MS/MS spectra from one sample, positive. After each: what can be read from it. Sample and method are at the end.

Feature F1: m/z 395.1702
395.173 [57.3] = precursor
377.160 [72.9]
331.155 [57.0] = C19H23O5+
317.139 [100.0]
299.129 [69.5]
289.144 [59.9] = C17H21O4+
271.134 [75.7]
257.118 [84.7] = C16H17O3+
243.139 [62.8] = C16H19O2+
243.103 [57.7] = C15H15O3+
229.123 [75.0] = C15H17O2+
215.107 [72.8] = C14H15O2+
201.092 [57.9] = C13H13O2+
187.113 [54.3] = C13H15O+
173.097 [65.6] = C12H13O+
135.081 [54.2]
107.086 [60.9] = C8H11+
83.050 [55.2] = C5H7O+
ID: C20H27O8+; most likely C20H26O8 as [M+H]+. No structure assigned. Confidence 0.95. tR 7.0 min.

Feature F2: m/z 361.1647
361.168 [100.0] = precursor
343.156 [56.2] = C20H23O5+
315.161 [48.0] = C19H23O4+
301.146 [42.0] = C18H21O4+
297.151 [38.5] = C19H21O3+
283.134 [40.6] = C18H19O3+
269.155 [34.3] = C18H21O2+
255.139 [46.2] = C17H19O2+
241.123 [39.5] = C16H17O2+
227.108 [37.8] = C15H15O2+
173.097 [32.8] = C12H13O+
157.102 [33.6] = C12H13+
119.086 [33.2] = C9H11+
109.066 [36.1] = C7H9O+
105.071 [33.6] = C8H9+
95.086 [34.3] = C7H11+
93.071 [32.4] = C7H9+
81.071 [35.6] = C6H9+
ID: C20H25O6+; most likely C20H24O6 as [M+H]+. No structure assigned. Confidence 0.85. tR 7.1 min.

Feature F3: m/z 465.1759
387.140 [69.4]
327.123 [73.2]
253.124 [69.8] = C17H17O2+
163.076 [66.5] = C10H11O2+
159.081 [66.7] = C11H11O+
151.076 [65.4] = C9H11O2+
137.060 [63.7] = C8H9O2+
135.081 [78.1]
133.102 [71.1]
123.081 [74.4]
119.086 [75.4] = C9H11+
109.066 [89.8] = C7H9O+
107.086 [81.4] = C8H11+
95.086 [73.5] = C7H11+
95.050 [100.0] = C6H7O+
93.071 [80.3] = C7H9+
83.050 [73.3] = C5H7O+
81.071 [77.9] = C6H9+
ID: C23H29O10+; most likely C23H28O10 as [M+H]+. No structure assigned. Confidence 0.85. tR 7.1 min.

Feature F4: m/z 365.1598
365.161 [100.0] = precursor
347.150 [90.5]
319.155 [67.0]
305.139 [89.2] = C17H21O5+
301.144 [64.9]
287.129 [93.8] = C17H19O4+
273.113 [57.2] = C16H17O4+
269.118 [61.6]
259.134 [92.8] = C16H19O3+
245.117 [68.9]
241.123 [81.2] = C16H17O2+
227.107 [80.1] = C15H15O2+
217.123 [58.1]
199.112 [68.1] = C14H15O+
185.097 [57.2] = C13H13O+
171.117 [71.1] = C13H15+
119.086 [71.9] = C9H11+
109.066 [57.2] = C7H9O+
ID: C19H25O7+; most likely C19H24O7 as [M+H]+. No structure assigned. Confidence 0.84. tR 7.1 min.

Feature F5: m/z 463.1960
189.091 [65.2] = C12H13O2+
163.076 [70.0] = C10H11O2+
157.102 [63.1] = C12H13+
151.076 [64.1] = C9H11O2+
145.102 [64.2]
135.081 [68.8]
125.060 [72.1] = C7H9O2+
123.081 [83.2]
121.102 [66.5]
121.065 [63.3] = C8H9O+
119.086 [75.0] = C9H11+
109.066 [100.0] = C7H9O+
107.086 [77.8] = C8H11+
95.087 [72.9] = C7H11+
95.050 [77.0] = C6H7O+
93.071 [82.1] = C7H9+
83.050 [78.1] = C5H7O+
81.071 [63.8] = C6H9+
ID: C24H31O9+; most likely C24H30O9 as [M+H]+. No structure assigned. Confidence 0.70. tR 7.1 min.

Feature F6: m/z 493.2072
167.072 [69.8] = C9H11O3+
161.097 [59.6] = C11H13O+
151.076 [66.3] = C9H11O2+
147.081 [65.3] = C10H11O+
135.081 [71.9]
123.081 [81.0]
121.102 [59.9]
119.086 [74.9] = C9H11+
109.102 [61.8] = C8H13+
109.066 [100.0] = C7H9O+
107.086 [89.1] = C8H11+
99.045 [67.2] = C5H7O2+
97.066 [68.1] = C6H9O+
95.086 [64.9] = C7H11+
95.050 [86.5] = C6H7O+
93.071 [74.9] = C7H9+
83.050 [91.0] = C5H7O+
81.071 [69.9] = C6H9+
ID: C25H33O10+; most likely C25H32O10 as [M+H]+. No structure assigned. Confidence 0.81. tR 7.1 min.

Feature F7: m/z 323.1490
323.151 [94.3] = precursor
305.140 [87.6] = C17H21O5+
277.145 [62.3] = C16H21O4+
263.129 [57.0] = C15H19O4+
261.149 [52.0] = C16H21O3+
259.134 [57.7] = C16H19O3+
245.118 [100.0] = C15H17O3+
231.102 [67.1]
217.123 [90.2] = C14H17O2+
217.087 [54.2] = C13H13O3+
203.107 [90.7] = C13H15O2+
189.092 [64.5] = C12H13O2+
175.112 [55.4] = C12H15O+
161.097 [55.0] = C11H13O+
157.102 [56.0] = C12H13+
133.102 [51.0]
121.102 [52.7]
119.086 [57.4] = C9H11+
ID: C17H23O6+; most likely C17H22O6 as [M+H]+. No structure assigned. Confidence 0.89. tR 7.2 min.

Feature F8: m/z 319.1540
319.156 [100.0] = precursor
301.144 [51.0]
273.149 [63.2]
259.134 [47.2] = C16H19O3+
255.140 [33.1] = C17H19O2+
241.124 [37.5] = C16H17O2+
231.139 [33.6] = C15H19O2+
227.143 [35.2]
213.128 [43.2] = C15H17O+
199.113 [41.4] = C14H15O+
185.133 [31.2] = C14H17+
185.097 [30.4] = C13H13O+
171.117 [45.8] = C13H15+
159.117 [30.0] = C12H15+
157.102 [41.2] = C12H13+
145.102 [31.5]
119.086 [32.3] = C9H11+
107.086 [31.1] = C8H11+
ID: Composition C18H23O5+; not identified further. Confidence 1.00. tR 7.2 min.

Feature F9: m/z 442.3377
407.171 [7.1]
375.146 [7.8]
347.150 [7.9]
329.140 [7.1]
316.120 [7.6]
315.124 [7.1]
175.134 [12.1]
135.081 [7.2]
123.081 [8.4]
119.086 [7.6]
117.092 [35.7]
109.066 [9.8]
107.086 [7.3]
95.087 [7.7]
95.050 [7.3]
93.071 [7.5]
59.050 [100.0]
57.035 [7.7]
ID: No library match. No formula scored well. Fragments with one fitting formula: 119.086 C9H11+, 117.092 C6H13O2+, 109.066 C7H9O+, 107.086 C8H11+, 95.087 C7H11+, 95.050 C6H7O+, 93.071 C7H9+. tR 7.2 min.

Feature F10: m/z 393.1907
393.194 [83.9] = precursor
375.182 [84.9] = C21H27O6+
333.134 [72.5] = C18H21O6+
315.160 [86.8] = C19H23O4+
315.123 [95.1]
297.149 [74.1]
287.129 [76.1] = C17H19O4+
273.113 [72.9] = C16H17O4+
269.118 [77.4]
255.139 [75.0] = C17H19O2+
255.103 [85.7]
241.123 [89.0] = C16H17O2+
227.108 [100.0] = C15H15O2+
213.093 [72.7] = C14H13O2+
199.113 [77.6] = C14H15O+
171.117 [74.8] = C13H15+
107.086 [90.6] = C8H11+
95.050 [80.9] = C6H7O+
ID: C21H29O7+; most likely C21H28O7 as [M+H]+. No structure assigned. Confidence 0.84. tR 7.2 min.

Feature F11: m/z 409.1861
391.179 [73.9]
331.152 [100.0]
313.142 [78.8]
285.147 [91.3]
271.131 [87.6]
257.118 [73.2]
243.139 [74.8] = C16H19O2+
243.102 [78.1]
229.123 [80.1]
173.097 [81.1] = C12H13O+
135.081 [75.1]
119.086 [79.9] = C9H11+
109.066 [85.4] = C7H9O+
107.086 [90.6] = C8H11+
105.071 [77.8] = C8H9+
93.071 [93.3] = C7H9+
83.050 [74.2] = C5H7O+
81.071 [77.5] = C6H9+
ID: C21H29O8+; most likely C21H28O8 as [M+H]+. No structure assigned. Confidence 0.94. tR 7.2 min.

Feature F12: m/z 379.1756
379.178 [89.7] = precursor
361.165 [97.5]
319.156 [67.9] = C18H23O5+
315.160 [68.0]
301.144 [100.0] = C18H21O4+
283.134 [70.8]
273.149 [71.3] = C17H21O3+
255.139 [76.7]
241.123 [84.3] = C16H17O2+
227.108 [68.4] = C15H15O2+
213.128 [65.8] = C15H17O+
213.092 [62.9] = C14H13O2+
199.112 [72.2] = C14H15O+
185.097 [61.1] = C13H13O+
173.097 [65.2] = C12H13O+
171.117 [64.6] = C13H15+
119.086 [61.2] = C9H11+
109.066 [60.3] = C7H9O+
ID: C20H27O7+; most likely C20H26O7 as [M+H]+. No structure assigned. Confidence 0.88. tR 7.2 min.

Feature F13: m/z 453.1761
375.144 [78.4]
315.124 [69.2]
255.103 [70.0] = C16H15O3+
227.108 [78.2] = C15H15O2+
215.108 [72.4] = C14H15O2+
173.096 [70.7] = C12H13O+
159.081 [77.0] = C11H11O+
157.102 [70.1] = C12H13+
135.081 [84.5]
123.081 [77.9]
119.086 [89.3] = C9H11+
109.066 [91.4] = C7H9O+
107.086 [79.9] = C8H11+
105.071 [73.4] = C8H9+
95.087 [71.3] = C7H11+
95.050 [70.4] = C6H7O+
93.071 [100.0] = C7H9+
81.071 [92.4] = C6H9+
ID: Ion formula probably C22H29O10+. Confidence 0.72. tR 7.2 min.

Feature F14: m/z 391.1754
391.180 [77.0] = precursor
373.167 [57.3] = C21H25O6+
345.171 [54.0]
331.155 [51.3] = C19H23O5+
327.160 [46.5]
313.144 [67.6]
285.150 [48.3] = C18H21O3+
271.134 [44.7] = C17H19O3+
267.139 [43.8]
253.125 [42.4] = C17H17O2+
239.108 [46.0] = C16H15O2+
199.112 [40.8] = C14H15O+
171.117 [40.2] = C13H15+
149.024 [100.0] = C8H5O3+
133.102 [40.4]
119.086 [49.3] = C9H11+
109.066 [46.6] = C7H9O+
107.086 [50.0] = C8H11+
ID: C21H27O7+; most likely C21H26O7 as [M+H]+. No structure assigned. Confidence 0.71. tR 7.2 min.

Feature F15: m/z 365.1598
365.161 [99.7] = precursor
347.150 [78.6]
305.140 [81.8] = C17H21O5+
301.144 [71.1]
287.129 [100.0] = C17H19O4+
269.118 [62.5] = C17H17O3+
259.134 [90.0]
245.118 [82.8]
241.124 [76.9] = C16H17O2+
231.103 [62.1] = C14H15O3+
227.108 [92.6] = C15H15O2+
217.123 [65.9]
203.107 [62.7] = C13H15O2+
199.112 [73.8] = C14H15O+
185.097 [65.9] = C13H13O+
171.117 [64.4] = C13H15+
157.102 [70.6] = C12H13+
107.086 [64.9] = C8H11+
ID: C19H25O7+; most likely C19H24O7 as [M+H]+. No structure assigned. Confidence 0.84. tR 7.2 min.

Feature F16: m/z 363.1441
363.146 [56.8] = precursor
345.172 [73.6]
327.161 [40.6]
317.177 [44.4]
303.162 [41.1]
303.126 [45.7]
299.166 [50.6]
285.150 [51.7] = C18H21O3+
257.155 [41.9] = C17H21O2+
257.119 [47.5] = C16H17O3+
243.102 [41.9]
229.123 [46.1]
215.108 [46.4] = C14H15O2+
173.097 [43.8] = C12H13O+
157.102 [41.5] = C12H13+
120.058 [100.0] = C8H8O+•
119.086 [42.0] = C9H11+
107.086 [41.5] = C8H11+
ID: C19H23O7+; most likely C19H22O7 as [M+H]+. No structure assigned. Confidence 0.88. tR 7.3 min.
Candidates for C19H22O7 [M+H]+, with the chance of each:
  Nagilactone C, CC(C)c1oc(=O)cc2c1C(O)C1OC(=O)C3(C)C(O)C4OC4C2(C)C13 (12%)
  CC1C(=O)OC2CC34C5OC(=O)C3(OC3OC(=O)C(C)C34C(C)C5C)C21 (4%)
  something else (84%)

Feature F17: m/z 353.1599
353.161 [52.1] = precursor
335.150 [66.9]
303.123 [58.1]
293.140 [54.3] = C16H21O5+
275.129 [100.0] = C16H19O4+
261.113 [55.6]
257.118 [59.8] = C16H17O3+
247.134 [62.4] = C15H19O3+
233.117 [62.5]
229.123 [70.7] = C15H17O2+
215.107 [80.7] = C14H15O2+
205.123 [49.0] = C13H17O2+
201.092 [51.2] = C13H13O2+
187.112 [67.4] = C13H15O+
173.097 [70.3] = C12H13O+
159.117 [55.8] = C12H15+
145.102 [55.5]
107.086 [55.4] = C8H11+
ID: C18H25O7+; most likely C18H24O7 as [M+H]+. No structure assigned. Confidence 0.87. tR 7.3 min.

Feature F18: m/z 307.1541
307.156 [100.0] = precursor
289.145 [50.0] = C17H21O4+
261.150 [39.8] = C16H21O3+
247.134 [49.8] = C15H19O3+
247.098 [40.4] = C14H15O4+
243.139 [36.7] = C16H19O2+
229.123 [55.6] = C15H17O2+
215.107 [38.0] = C14H15O2+
201.128 [48.3] = C14H17O+
201.092 [45.2] = C13H13O2+
187.112 [55.2] = C13H15O+
173.097 [51.5] = C12H13O+
161.097 [36.1] = C11H13O+
159.117 [53.6] = C12H15+
159.081 [41.3] = C11H11O+
145.102 [46.0]
119.086 [35.8] = C9H11+
69.071 [35.1] = C5H9+
ID: C17H23O5+; most likely C17H22O5 as [M+H]+. No structure assigned. Confidence 0.77. tR 7.3 min.

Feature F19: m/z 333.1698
333.171 [100.0] = precursor
315.160 [49.4]
287.165 [42.5] = C18H23O3+
287.129 [28.1] = C17H19O4+
273.150 [38.7] = C17H21O3+
273.114 [35.0] = C16H17O4+
269.155 [31.6] = C18H21O2+
255.141 [31.0]
241.124 [33.2] = C16H17O2+
227.143 [30.9]
227.108 [36.3] = C15H15O2+
213.092 [32.2] = C14H13O2+
199.113 [32.8] = C14H15O+
171.117 [35.0] = C13H15+
167.071 [45.9] = C9H11O3+
157.101 [35.1] = C12H13+
119.086 [31.3] = C9H11+
107.086 [29.9] = C8H11+
ID: Composition C19H25O5+; not identified further. Confidence 1.00. tR 7.3 min.

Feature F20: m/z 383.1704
333.134 [60.2]
305.139 [89.7] = C17H21O5+
287.129 [86.0] = C17H19O4+
273.113 [70.6] = C16H17O4+
259.133 [68.2]
245.118 [100.0] = C15H17O3+
231.102 [70.0] = C14H15O3+
227.108 [66.7]
217.123 [65.9] = C14H17O2+
203.107 [70.9] = C13H15O2+
199.113 [60.3] = C14H15O+
189.092 [63.1] = C12H13O2+
173.097 [62.6] = C12H13O+
157.102 [63.2] = C12H13+
123.081 [65.7]
119.086 [60.3] = C9H11+
107.086 [67.5] = C8H11+
83.050 [62.3] = C5H7O+
ID: C19H27O8+; most likely C19H26O8 as [M+H]+. No structure assigned. Confidence 0.89. tR 7.3 min.

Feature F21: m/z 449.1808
371.148 [82.0]
325.145 [77.3] = C20H21O4+
283.135 [79.6] = C18H19O3+
133.102 [88.5]
131.086 [75.9] = C10H11+
125.060 [84.1] = C7H9O2+
123.081 [89.2]
121.066 [80.5] = C8H9O+
119.086 [97.3] = C9H11+
109.066 [89.5] = C7H9O+
107.086 [100.0] = C8H11+
97.066 [76.4] = C6H9O+
95.086 [89.3] = C7H11+
95.050 [88.1] = C6H7O+
93.071 [89.7] = C7H9+
83.050 [84.7] = C5H7O+
81.071 [90.3] = C6H9+
69.035 [78.8] = C4H5O+
ID: C23H29O9+; most likely C23H28O9 as [M+H]+. No structure assigned. Confidence 0.82. tR 7.3 min.

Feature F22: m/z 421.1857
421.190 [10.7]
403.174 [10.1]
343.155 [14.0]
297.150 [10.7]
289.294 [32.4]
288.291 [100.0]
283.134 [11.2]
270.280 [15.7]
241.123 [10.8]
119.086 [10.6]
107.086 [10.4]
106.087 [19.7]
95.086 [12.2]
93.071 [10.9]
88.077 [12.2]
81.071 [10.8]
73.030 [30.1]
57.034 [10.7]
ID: C22H29O8+; most likely C22H28O8 as [M+H]+. No structure assigned. tR 7.4 min.

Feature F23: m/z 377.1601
377.161 [100.0] = precursor
359.149 [70.0]
331.155 [61.3]
317.140 [63.5] = C18H21O5+
299.129 [73.4]
285.150 [51.2] = C18H21O3+
271.134 [63.6] = C17H19O3+
257.118 [57.5] = C16H17O3+
239.108 [47.7] = C16H15O2+
229.123 [52.7]
225.128 [49.5] = C16H17O+
215.107 [50.5] = C14H15O2+
211.113 [52.2] = C15H15O+
183.117 [46.5] = C14H15+
171.117 [46.8] = C13H15+
119.086 [53.5] = C9H11+
109.066 [50.9] = C7H9O+
107.086 [51.0] = C8H11+
ID: Composition C20H25O7+; not identified further. Confidence 1.00. tR 7.4 min.

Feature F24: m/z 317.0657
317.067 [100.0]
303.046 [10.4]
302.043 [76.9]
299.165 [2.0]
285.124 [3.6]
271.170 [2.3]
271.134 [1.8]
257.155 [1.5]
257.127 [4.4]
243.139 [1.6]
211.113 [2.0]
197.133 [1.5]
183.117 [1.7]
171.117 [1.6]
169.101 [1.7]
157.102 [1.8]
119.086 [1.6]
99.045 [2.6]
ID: Composition C16H13O7+; not identified further. tR 7.4 min.

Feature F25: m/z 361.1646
361.166 [100.0] = precursor
343.155 [55.5]
315.160 [50.6]
301.145 [51.3] = C18H21O4+
297.149 [34.7]
283.134 [43.7]
269.155 [33.8] = C18H21O2+
255.139 [56.0] = C17H19O2+
241.123 [43.4] = C16H17O2+
227.107 [35.9] = C15H15O2+
171.117 [35.3] = C13H15+
157.102 [35.1] = C12H13+
145.102 [34.2]
109.066 [35.4] = C7H9O+
107.086 [35.2] = C8H11+
95.086 [38.0] = C7H11+
93.071 [38.4] = C7H9+
81.071 [35.4] = C6H9+
ID: C20H25O6+; most likely C20H24O6 as [M+H]+. No structure assigned. Confidence 0.86. tR 7.5 min.

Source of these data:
Listed for the study as a whole: Synechococcus, environmental samples
Instrument: Q Exactive
Method: Pos mode, MS2
Project: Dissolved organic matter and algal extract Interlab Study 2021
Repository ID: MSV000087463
